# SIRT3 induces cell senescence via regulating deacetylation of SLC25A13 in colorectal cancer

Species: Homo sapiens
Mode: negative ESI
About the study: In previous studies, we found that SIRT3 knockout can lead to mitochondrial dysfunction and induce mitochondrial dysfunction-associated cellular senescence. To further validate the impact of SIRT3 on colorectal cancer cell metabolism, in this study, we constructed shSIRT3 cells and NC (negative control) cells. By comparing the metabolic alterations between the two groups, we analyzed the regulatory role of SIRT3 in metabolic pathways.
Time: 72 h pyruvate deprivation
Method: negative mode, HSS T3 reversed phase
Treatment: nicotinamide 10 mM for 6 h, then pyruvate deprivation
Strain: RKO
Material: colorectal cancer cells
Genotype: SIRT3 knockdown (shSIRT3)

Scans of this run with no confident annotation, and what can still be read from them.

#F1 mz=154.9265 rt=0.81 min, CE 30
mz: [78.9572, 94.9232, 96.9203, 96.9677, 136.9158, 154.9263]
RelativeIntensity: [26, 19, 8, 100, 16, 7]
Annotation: Reads as inorganic or metal-containing ion. Estimated probability 0.80.

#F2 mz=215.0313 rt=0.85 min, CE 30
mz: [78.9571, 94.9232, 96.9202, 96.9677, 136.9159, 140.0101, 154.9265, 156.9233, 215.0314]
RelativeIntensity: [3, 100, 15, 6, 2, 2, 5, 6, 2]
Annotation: Reads as inorganic or metal-containing ion. Estimated probability 0.80.

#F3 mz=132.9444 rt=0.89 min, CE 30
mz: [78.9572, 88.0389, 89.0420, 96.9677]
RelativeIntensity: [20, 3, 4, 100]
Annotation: Reads as inorganic or metal-containing ion. Estimated probability 0.80.

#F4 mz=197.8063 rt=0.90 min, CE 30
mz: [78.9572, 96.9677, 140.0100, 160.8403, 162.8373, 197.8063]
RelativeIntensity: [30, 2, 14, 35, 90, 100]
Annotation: Reads as inorganic or metal-containing ion. This scan alone may not settle the call. Estimated probability 0.78.

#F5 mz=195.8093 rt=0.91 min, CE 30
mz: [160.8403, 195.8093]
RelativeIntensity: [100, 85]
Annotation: Reads as inorganic or metal-containing ion. Estimated probability 0.80. The spectrum may be mixed.

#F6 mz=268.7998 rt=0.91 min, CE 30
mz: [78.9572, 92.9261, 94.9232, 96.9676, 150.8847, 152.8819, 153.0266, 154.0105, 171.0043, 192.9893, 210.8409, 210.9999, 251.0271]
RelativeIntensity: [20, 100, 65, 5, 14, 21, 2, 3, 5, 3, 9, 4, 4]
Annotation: Reads as inorganic or metal-containing ion. Estimated probability 0.80.

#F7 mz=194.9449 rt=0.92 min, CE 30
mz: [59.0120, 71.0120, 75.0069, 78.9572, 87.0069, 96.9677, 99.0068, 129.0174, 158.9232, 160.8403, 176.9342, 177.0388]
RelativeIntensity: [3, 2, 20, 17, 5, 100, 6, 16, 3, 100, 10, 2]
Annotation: Likely salt cluster ion: C2H5O6PK-. Estimated probability 0.97. The spectrum may be mixed.

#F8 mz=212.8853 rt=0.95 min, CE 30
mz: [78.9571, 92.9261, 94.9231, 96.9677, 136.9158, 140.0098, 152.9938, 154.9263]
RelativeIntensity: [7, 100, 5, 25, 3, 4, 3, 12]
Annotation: Reads as inorganic or metal-containing ion. Estimated probability 0.80.

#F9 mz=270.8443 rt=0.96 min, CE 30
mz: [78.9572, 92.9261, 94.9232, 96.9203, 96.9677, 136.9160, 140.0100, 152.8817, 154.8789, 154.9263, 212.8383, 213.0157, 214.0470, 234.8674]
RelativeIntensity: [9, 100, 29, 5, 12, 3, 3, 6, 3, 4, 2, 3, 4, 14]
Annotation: Reads as inorganic or metal-containing ion. Estimated probability 0.80.

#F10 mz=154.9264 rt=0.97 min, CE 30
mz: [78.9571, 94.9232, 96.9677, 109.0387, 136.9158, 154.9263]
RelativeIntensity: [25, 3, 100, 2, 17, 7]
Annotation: Reads as inorganic or metal-containing ion. Estimated probability 0.80.

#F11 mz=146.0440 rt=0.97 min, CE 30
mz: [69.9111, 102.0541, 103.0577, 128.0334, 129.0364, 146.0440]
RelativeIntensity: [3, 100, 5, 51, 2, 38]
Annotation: Precursor loses H2O to 128.0334, CO2 to 102.0541. No formula scored well. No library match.

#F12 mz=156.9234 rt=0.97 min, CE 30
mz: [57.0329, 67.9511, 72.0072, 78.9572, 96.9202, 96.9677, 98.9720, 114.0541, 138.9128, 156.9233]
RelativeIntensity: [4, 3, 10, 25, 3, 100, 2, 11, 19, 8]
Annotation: Reads as inorganic or metal-containing ion. Estimated probability 0.80.

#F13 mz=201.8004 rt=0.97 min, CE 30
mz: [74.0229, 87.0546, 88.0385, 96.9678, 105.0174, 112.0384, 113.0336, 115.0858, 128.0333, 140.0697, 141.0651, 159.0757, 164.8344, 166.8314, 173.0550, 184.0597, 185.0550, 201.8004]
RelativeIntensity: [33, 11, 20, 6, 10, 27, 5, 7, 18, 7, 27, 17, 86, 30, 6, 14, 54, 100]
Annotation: Reads as inorganic or metal-containing ion. This scan alone may not settle the call. Estimated probability 0.78.

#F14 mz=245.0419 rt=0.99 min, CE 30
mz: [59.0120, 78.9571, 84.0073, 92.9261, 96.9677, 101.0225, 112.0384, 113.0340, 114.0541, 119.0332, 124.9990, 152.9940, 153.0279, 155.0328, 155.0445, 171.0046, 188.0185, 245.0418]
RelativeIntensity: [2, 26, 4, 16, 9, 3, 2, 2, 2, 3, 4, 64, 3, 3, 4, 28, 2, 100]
label: [null, null, null, null, null, null, null, null, null, null, null, "C3H6O5P- (loss of C3H8O3)", null, null, null, "C3H8O6P- (loss of C3H6O2)", null, "C6H14O8P- (precursor)"]
Annotation: Ion formula probably C6H14O8P-. Another ion of the same compound would help confirm this. Estimated probability 0.70.

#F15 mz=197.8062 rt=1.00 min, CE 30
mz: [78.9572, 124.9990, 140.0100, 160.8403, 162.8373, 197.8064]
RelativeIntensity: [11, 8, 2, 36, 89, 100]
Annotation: Reads as inorganic or metal-containing ion. Estimated probability 0.80.

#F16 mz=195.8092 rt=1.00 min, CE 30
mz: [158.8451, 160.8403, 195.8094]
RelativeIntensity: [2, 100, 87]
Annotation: Reads as inorganic or metal-containing ion. Estimated probability 0.80.

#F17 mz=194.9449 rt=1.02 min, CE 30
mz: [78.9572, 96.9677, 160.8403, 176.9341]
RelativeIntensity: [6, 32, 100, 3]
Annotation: Reads as inorganic or metal-containing ion. Estimated probability 0.80.

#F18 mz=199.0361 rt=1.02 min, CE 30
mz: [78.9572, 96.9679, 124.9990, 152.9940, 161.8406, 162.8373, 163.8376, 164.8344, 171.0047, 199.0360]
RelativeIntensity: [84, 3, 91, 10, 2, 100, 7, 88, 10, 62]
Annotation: No formula scored well. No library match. The spectrum may be mixed.

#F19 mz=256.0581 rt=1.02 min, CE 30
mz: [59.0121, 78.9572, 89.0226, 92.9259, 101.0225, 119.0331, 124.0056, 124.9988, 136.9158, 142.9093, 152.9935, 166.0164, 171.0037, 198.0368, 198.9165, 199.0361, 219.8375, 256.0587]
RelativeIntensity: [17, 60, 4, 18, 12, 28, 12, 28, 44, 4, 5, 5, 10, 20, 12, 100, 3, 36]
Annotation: Composition C8H15ClNO6-; not identified further. This scan alone may not settle the call. Some main peaks are unassigned, so the spectrum may be mixed.

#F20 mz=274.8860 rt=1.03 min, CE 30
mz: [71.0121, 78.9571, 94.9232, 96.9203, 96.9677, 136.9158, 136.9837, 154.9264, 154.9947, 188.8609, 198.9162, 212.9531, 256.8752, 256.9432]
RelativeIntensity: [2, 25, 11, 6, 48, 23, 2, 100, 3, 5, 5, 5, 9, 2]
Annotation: Reads as inorganic or metal-containing ion. Estimated probability 0.80.

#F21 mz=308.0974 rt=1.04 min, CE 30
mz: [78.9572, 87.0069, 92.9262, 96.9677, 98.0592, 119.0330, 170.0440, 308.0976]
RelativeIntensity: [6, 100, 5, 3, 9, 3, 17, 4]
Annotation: Composition C11H18NO9-; not identified further. This scan alone may not settle the call. Some main peaks are unassigned, so the spectrum may be mixed.

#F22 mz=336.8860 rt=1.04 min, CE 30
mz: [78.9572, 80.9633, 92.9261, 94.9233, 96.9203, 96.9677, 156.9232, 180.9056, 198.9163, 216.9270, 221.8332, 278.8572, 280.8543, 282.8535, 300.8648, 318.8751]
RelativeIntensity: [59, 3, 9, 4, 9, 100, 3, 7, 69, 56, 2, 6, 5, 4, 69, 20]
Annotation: Reads as inorganic or metal-containing ion. Estimated probability 0.80.

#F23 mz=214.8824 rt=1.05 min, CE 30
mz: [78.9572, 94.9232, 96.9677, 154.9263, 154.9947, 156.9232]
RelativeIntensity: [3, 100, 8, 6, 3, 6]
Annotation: Reads as inorganic or metal-containing ion. Estimated probability 0.80.

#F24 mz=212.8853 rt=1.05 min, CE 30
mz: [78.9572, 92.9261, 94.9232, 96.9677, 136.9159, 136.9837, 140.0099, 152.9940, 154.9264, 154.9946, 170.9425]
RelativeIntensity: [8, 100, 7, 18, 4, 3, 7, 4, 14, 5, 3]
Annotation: Reads as inorganic or metal-containing ion. Estimated probability 0.80.

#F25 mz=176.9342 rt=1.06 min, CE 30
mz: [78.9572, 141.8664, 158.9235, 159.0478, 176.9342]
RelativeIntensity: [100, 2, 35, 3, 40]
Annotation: Precursor loses H2O to 158.9235, H3PO4 to 78.9572. No formula scored well. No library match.
